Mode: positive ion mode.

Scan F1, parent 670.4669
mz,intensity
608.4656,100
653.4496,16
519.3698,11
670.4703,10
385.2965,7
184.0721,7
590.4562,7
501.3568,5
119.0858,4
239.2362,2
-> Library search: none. Tentative formulas, best first: C40H64NO7+ (81% of fragment height). Retention 5.2 min.

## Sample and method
Species: Mus musculus
Study design: Mouse dams were fed control, Mediterranean or Western high-fat diets, with or without bisphenol A, before and during pregnancy and lactation. Offspring were weaned onto control diet and their plasma was profiled by untargeted LC-MS at 10 months. The study asks whether prenatal diet affects metabolic programming.
Treatment: maternal control diet plus BPA
Time: 10 months
Material: plasma
Study: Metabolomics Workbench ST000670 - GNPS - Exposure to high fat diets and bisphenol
